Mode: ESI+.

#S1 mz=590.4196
strong (>30%): 89.0601 133.0859
medium (5-30%): 57.0690 [C4H9+] 71.0852 [C5H11+] 87.0436 [C4H7O2+] 90.0628 121.0639 131.0717 134.0902 149.0959 [C10H13O+] 163.1094 165.0915 [C10H13O2+] 177.1117 247.2066 [C17H27O+] 291.2330 [C19H31O2+] 292.2356 335.2581
weak (<5%): 213.1128 [C11H17O4+]
Call: [M+NH4]+ of C31H56O9; a weak lead is CCCCCCCCCc1ccc(OCCOCCOCCOCCOCCOCCOCCOCCO)cc1 or something close to it. Likely class: Phenol ethers. RT = 28.0 min.
Candidates for C31H56O9 [M+NH4]+, with the chance of each: CCCCCCCCCc1ccc(OCCOCCOCCOCCOCCOCCOCCOCCO)cc1: 0.38; CCCCCCC(C)(C)c1ccc(OCCOCCOCCOCCOCCOCCOCCOCCO)cc1: 0.07; CCC(C)CCC(CC)c1ccc(OCCOCCOCCOCCOCCOCCOCCOCCO)cc1: 0.03; none of these: 0.52

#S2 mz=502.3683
strong (>30%): 71.0855 [C5H11+] 89.0602 133.0864 165.0909 [C10H13O2+] 291.2323
medium (5-30%): 57.0697 [C4H9+] 85.1015 [C6H13+] 87.0443 [C4H7O2+] 121.0649 [C8H9O+] 135.1031 147.0806 [C10H11O+] 177.1136 209.1175 [C12H17O3+] 247.2077 248.2133 292.2347 359.2060 [C18H31O7+] 360.2085
Call: [M+NH4]+ of C27H48O7; a weak lead is CCCCCCCCCc1ccc(OCCOCCOCCOCCOCCOCCO)cc1 or something close to it. Likely class: Phenol ethers. RT = 28.1 min.
Candidates for C27H48O7 [M+NH4]+, with the chance of each: CCCCCCCCCc1ccc(OCCOCCOCCOCCOCCOCCO)cc1: 0.41; CCCCCCC(C)(C)c1ccc(OCCOCCOCCOCCOCCOCCO)cc1: 0.15; CCCCCCCCCc1ccccc1OCCOCCOCCOCCOCCOCCO: 0.05; none of these: 0.39

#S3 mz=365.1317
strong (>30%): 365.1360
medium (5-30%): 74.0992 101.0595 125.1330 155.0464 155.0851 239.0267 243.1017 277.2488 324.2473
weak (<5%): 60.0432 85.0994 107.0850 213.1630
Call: Tentative composition C20H22NaO5+. This scan alone may not settle the call. RT = 28.2 min

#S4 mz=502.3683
strong (>30%): 89.0599 121.0646 [C8H9O+] 133.0860 291.2320
medium (5-30%): 57.0702 [C4H9+] 71.0857 [C5H11+] 85.1011 [C6H13+] 147.0810 [C10H11O+] 165.0914 [C10H13O2+] 177.1127 209.1183 [C12H17O3+] 247.2053 [C17H27O+] 248.2099 292.2377 359.2073 [C18H31O7+]
weak (<5%): 166.0939 211.1336 485.3472 [C27H49O7+ (loss of NH3)]
Call: [M+NH4]+ of C27H48O7; a weak lead is CCCCCCCCCc1ccc(OCCOCCOCCOCCOCCOCCO)cc1 or something close to it. Likely class: Benzene and substituted derivatives. RT = 28.2 min.
Candidates for C27H48O7 [M+NH4]+, with the chance of each: CCCCCCC(C)(C)c1ccc(OCCOCCOCCOCCOCCOCCO)cc1: 0.21; CCCCCCCCCc1ccc(OCCOCCOCCOCCOCCOCCO)cc1: 0.14; none of these: 0.65

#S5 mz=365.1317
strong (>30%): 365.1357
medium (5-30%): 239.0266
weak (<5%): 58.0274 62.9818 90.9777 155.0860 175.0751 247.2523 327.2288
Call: Tentative composition C20H22NaO5+. This scan alone may not settle the call. RT = 28.2 min

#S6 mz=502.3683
strong (>30%): 71.0857 [C5H11+] 89.0599 121.0641 [C8H9O+] 133.0859 165.0913 [C10H13O2+] 291.2345
medium (5-30%): 57.0696 [C4H9+] 85.1012 [C6H13+] 87.0438 [C4H7O2+] 90.0636 147.0804 [C10H11O+] 149.0961 [C10H13O+] 177.1121 209.1173 [C12H17O3+] 247.2049 [C17H27O+] 271.1571 [C17H21NO2+•] 315.1797 [C16H27O6+] 359.2055 [C18H31O7+]
Call: [M+NH4]+ of C27H48O7; a weak lead is CCCCCCCCCc1ccc(OCCOCCOCCOCCOCCOCCO)cc1 or something close to it. Likely class: Benzene and substituted derivatives. RT = 28.2 min.
Candidates for C27H48O7 [M+NH4]+, with the chance of each: CCCCCCC(C)(C)c1ccc(OCCOCCOCCOCCOCCOCCO)cc1: 0.21; CCCCCCCCCc1ccc(OCCOCCOCCOCCOCCOCCO)cc1: 0.14; none of these: 0.65

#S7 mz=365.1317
strong (>30%): 365.1365 [C20H22NaO5+ (precursor)]
medium (5-30%): 74.0964 79.0549 [C6H7+] 243.0987 [C13H16NaO3+]
weak (<5%): 57.0703 [C4H9+] 127.0109 145.0989 155.0890 195.0338 227.1790
Call: Tentative composition C20H22NaO5+. This scan alone may not settle the call. RT = 28.2 min.
Candidates for C20H22O5 [M+Na]+, with the chance of each: Di(propylene glycol) dibenzoate, CC(COCC(C)OC(=O)c1ccccc1)OC(=O)c1ccccc1: 0.27; none of these: 0.73

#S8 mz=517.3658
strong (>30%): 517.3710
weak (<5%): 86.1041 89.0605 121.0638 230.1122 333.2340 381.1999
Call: Tentative composition C26H54NaO8+. This scan alone may not settle the call. RT = 28.3 min

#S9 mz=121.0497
strong (>30%): 94.0403 [C4H4N3+ (loss of HCN)] 121.0510 [C5H5N4+ (precursor)]
medium (5-30%): 67.0288 [C3H3N2+ (loss of C2H2N2)]
weak (<5%): 51.0216 52.0170 79.0542 83.0590 95.0441 105.0703 107.0727
Call: Tentatively Purine, c1ncc2nc[nH]c2n1 (C5H4N4, [M+H]+). RT = 28.3 min.
Candidates for C5H4N4 [M+H]+, with the chance of each: Purine, c1ncc2nc[nH]c2n1: 0.69; 2,4,7,8-tetrazabicyclo[4.2.1]nona-1(8),2,4,6(9)-tetraene, C1=NC=Nc2cc1[nH]n2: 0.03; none of these: 0.28

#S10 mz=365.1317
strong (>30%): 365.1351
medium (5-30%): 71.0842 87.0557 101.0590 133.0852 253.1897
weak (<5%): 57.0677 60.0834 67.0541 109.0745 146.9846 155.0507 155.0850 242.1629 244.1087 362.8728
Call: Tentative composition C20H22NaO5+. This scan alone may not settle the call. RT = 28.3 min

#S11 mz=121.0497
strong (>30%): 121.0512 [C5H5N4+ (precursor)]
medium (5-30%): 67.0288 [C3H3N2+ (loss of C2H2N2)] 94.0403 [C4H4N3+ (loss of HCN)]
weak (<5%): 51.0221 52.0185 [C3H2N+ (loss of C2H3N3)] 55.0541 77.0136 80.0487 95.0422 95.1233 105.0699
Call: Tentatively Purine, c1ncc2nc[nH]c2n1 (C5H4N4, [M+H]+). RT = 28.4 min.
Candidates for C5H4N4 [M+H]+, with the chance of each: Purine, c1ncc2nc[nH]c2n1: 0.69; 2,4,7,8-tetrazabicyclo[4.2.1]nona-1(8),2,4,6(9)-tetraene, C1=NC=Nc2cc1[nH]n2: 0.03; none of these: 0.28

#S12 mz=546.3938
strong (>30%): 89.0599 133.0860 247.2055 [C17H27O+]
medium (5-30%): 57.0697 [C4H9+] 71.0860 [C5H11+] 85.1013 [C6H13+] 121.0644 [C8H9O+] 135.0793 147.0816 149.0963 [C10H13O+] 165.0915 [C10H13O2+] 167.1068 [C10H15O2+] 177.1118 291.2309 [C19H31O2+] 292.2343 403.2366 405.2363 530.3798
Call: [M+NH4]+ of C29H52O8; a weak lead is CCCCCCCCCc1ccc(OCCOCCOCCOCCOCCOCCOCCO)cc1 or something close to it. Likely class: Benzene and substituted derivatives. RT = 28.4 min.
Candidates for C29H52O8 [M+NH4]+, with the chance of each: CCCCCCCCCc1ccc(OCCOCCOCCOCCOCCOCCOCCO)cc1: 0.22; CCCCCCC(C)(C)c1ccc(OCCOCCOCCOCCOCCOCCOCCO)cc1: 0.18; none of these: 0.60

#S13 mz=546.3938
strong (>30%): 71.0847 [C5H11+] 89.0602 133.0857 291.2327 [C19H31O2+]
medium (5-30%): 85.1014 [C6H13+] 90.0605 121.0645 [C8H9O+] 124.1214 131.0713 [C6H11O3+] 147.0796 [C10H11O+] 163.1118 [C11H15O+] 165.0913 [C10H13O2+] 191.1053 209.1176 [C12H17O3+] 247.2058 [C17H27O+] 248.2107 403.2304 529.3757 [C29H53O8+ (loss of NH3)]
Call: [M+NH4]+ of C29H52O8; a weak lead is CCCCCCCCCc1ccc(OCCOCCOCCOCCOCCOCCOCCO)cc1 or something close to it. Likely class: Benzene and substituted derivatives. RT = 28.5 min.
Candidates for C29H52O8 [M+NH4]+, with the chance of each: CCCCCCCCCc1ccc(OCCOCCOCCOCCOCCOCCOCCO)cc1: 0.22; CCCCCCC(C)(C)c1ccc(OCCOCCOCCOCCOCCOCCOCCO)cc1: 0.18; none of these: 0.60

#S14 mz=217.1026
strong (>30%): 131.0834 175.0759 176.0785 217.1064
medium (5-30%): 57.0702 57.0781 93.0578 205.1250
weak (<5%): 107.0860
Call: Small ions: 107.0860 C8H11+, 57.0702 C4H9+. RT = 28.5 min

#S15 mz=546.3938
strong (>30%): 71.0854 [C5H11+] 89.0597 133.0857 247.2058 [C17H27O+] 291.2318 [C19H31O2+]
medium (5-30%): 57.0699 [C4H9+] 85.1002 90.0644 121.0644 [C8H9O+] 163.1140 165.0906 [C10H13O2+] 177.1120 209.1172 [C12H17O3+] 253.1398 335.2580 359.2083 [C18H31O7+] 369.1419 403.2349 [C20H35O8+]
Call: [M+NH4]+ of C29H52O8; a weak lead is CCCCCCCCCc1ccc(OCCOCCOCCOCCOCCOCCOCCO)cc1 or something close to it. Likely class: Benzene and substituted derivatives. RT = 28.5 min.
Candidates for C29H52O8 [M+NH4]+, with the chance of each: CCCCCCCCCc1ccc(OCCOCCOCCOCCOCCOCCOCCO)cc1: 0.21; CCCCCCC(C)(C)c1ccc(OCCOCCOCCOCCOCCOCCOCCO)cc1: 0.18; none of these: 0.61

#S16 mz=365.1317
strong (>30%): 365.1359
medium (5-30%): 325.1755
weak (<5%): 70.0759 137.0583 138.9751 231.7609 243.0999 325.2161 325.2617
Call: Tentative composition C20H22NaO5+. This scan alone may not settle the call. RT = 28.6 min

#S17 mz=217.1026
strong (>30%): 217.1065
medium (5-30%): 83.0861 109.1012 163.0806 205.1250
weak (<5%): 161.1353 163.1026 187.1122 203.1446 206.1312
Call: Small ions: 83.0861 C6H11+. RT = 28.6 min

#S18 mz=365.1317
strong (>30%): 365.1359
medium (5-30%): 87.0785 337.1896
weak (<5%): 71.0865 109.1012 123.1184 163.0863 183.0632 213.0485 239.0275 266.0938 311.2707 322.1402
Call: Tentative composition C20H22NaO5+. This scan alone may not settle the call. RT = 28.7 min

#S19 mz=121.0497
strong (>30%): 94.0407 [C4H4N3+ (loss of HCN)] 121.0509 [C5H5N4+ (precursor)]
medium (5-30%): 67.0284 [C3H3N2+ (loss of C2H2N2)]
weak (<5%): 52.0171 67.0520 68.0311 69.0452 77.0384 80.0492 91.0547 93.0559 95.0437 105.0701 107.0731
Call: Tentatively Purine, c1ncc2nc[nH]c2n1 (C5H4N4, [M+H]+). This scan alone may not settle the call. RT = 28.7 min.
Candidates for C5H4N4 [M+H]+, with the chance of each: Purine, c1ncc2nc[nH]c2n1: 0.66; 2,4,7,8-tetrazabicyclo[4.2.1]nona-1(8),2,4,6(9)-tetraene, C1=NC=Nc2cc1[nH]n2: 0.03; none of these: 0.31

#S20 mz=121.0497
strong (>30%): 94.0406 [C4H4N3+ (loss of HCN)] 121.0509 [C5H5N4+ (precursor)]
medium (5-30%): 67.0284 [C3H3N2+ (loss of C2H2N2)]
weak (<5%): 52.0173 [C3H2N+ (loss of C2H3N3)] 55.0531 78.0332 80.0473 81.0542 82.0655 95.0432
Call: Tentatively Purine, c1ncc2nc[nH]c2n1 (C5H4N4, [M+H]+). RT = 28.7 min.
Candidates for C5H4N4 [M+H]+, with the chance of each: Purine, c1ncc2nc[nH]c2n1: 0.69; 2,4,7,8-tetrazabicyclo[4.2.1]nona-1(8),2,4,6(9)-tetraene, C1=NC=Nc2cc1[nH]n2: 0.03; none of these: 0.28

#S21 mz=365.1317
strong (>30%): 365.1357 [C20H22NaO5+ (precursor)]
medium (5-30%): 231.0248 243.1006 [C15H15O3+] 244.1033
weak (<5%): 59.0589 96.0154 105.0345 [C7H5O+] 155.0838 163.0761 [C10H11O2+] 170.0534 233.0744 239.1279 [C13H19O4+] 325.1749 327.2289 335.1867
Call: Tentative composition C20H22NaO5+. This scan alone may not settle the call. RT = 28.7 min

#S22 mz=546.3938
strong (>30%): 89.0599 133.0858 291.2317 [C19H31O2+]
medium (5-30%): 57.0700 [C4H9+] 71.0853 [C5H11+] 83.0836 85.1017 [C6H13+] 87.0435 [C4H7O2+] 90.0639 107.9678 121.0643 [C8H9O+] 147.0804 [C10H11O+] 163.1116 [C11H15O+] 165.0915 [C10H13O2+] 177.1137 178.1165 179.1140 247.2076
Call: [M+NH4]+ of C29H52O8; a weak lead is CCCCCCCCCc1ccc(OCCOCCOCCOCCOCCOCCOCCO)cc1 or something close to it. Likely class: Benzene and substituted derivatives. RT = 28.7 min.
Candidates for C29H52O8 [M+NH4]+, with the chance of each: CCCCCCCCCc1ccc(OCCOCCOCCOCCOCCOCCOCCO)cc1: 0.21; CCCCCCC(C)(C)c1ccc(OCCOCCOCCOCCOCCOCCOCCO)cc1: 0.18; none of these: 0.61

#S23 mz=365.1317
strong (>30%): 365.1370 [C20H22NaO5+ (precursor)]
medium (5-30%): 155.0859 [C12H11+] 239.0268 243.0986 [C13H16NaO3+] 332.1124
weak (<5%): 57.0707 [C4H9+] 87.0575 105.0347 111.0555 184.9814 193.0861 [C11H13O3+] 213.0474 244.1146 310.1927 327.2248
Call: Tentative composition C20H22NaO5+. This scan alone may not settle the call. RT = 28.8 min

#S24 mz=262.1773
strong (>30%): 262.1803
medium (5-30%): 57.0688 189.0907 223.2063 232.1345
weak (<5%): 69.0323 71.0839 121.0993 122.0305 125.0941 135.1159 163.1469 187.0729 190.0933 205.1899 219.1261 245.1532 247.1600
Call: Tentative composition C16H24NO2+. RT = 28.8 min

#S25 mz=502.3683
strong (>30%): 89.0605 133.0856 165.0915 [C10H13O2+] 177.1122
medium (5-30%): 57.0705 [C4H9+] 71.0862 [C5H11+] 72.0897 85.1027 87.0430 90.0629 107.9689 121.0647 [C8H9O+] 209.1165 [C12H17O3+] 243.0198 247.2062 [C17H27O+] 291.2330 292.2333 359.2071 [C18H31O7+]
Call: [M+NH4]+ of C27H48O7; a weak lead is CCCCCCCCCc1ccc(OCCOCCOCCOCCOCCOCCO)cc1 or something close to it. Likely class: Benzene and substituted derivatives. RT = 29.0 min.
Candidates for C27H48O7 [M+NH4]+, with the chance of each: CCCCCCC(C)(C)c1ccc(OCCOCCOCCOCCOCCOCCO)cc1: 0.21; CCCCCCCCCc1ccc(OCCOCCOCCOCCOCCOCCO)cc1: 0.14; none of these: 0.65

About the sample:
Organism or sample type: Streptomyces sp.
Material: mycelium
Strain: CBMAI 2043
Data set: Endophytic Streptomyces sp. CBMAI 2043
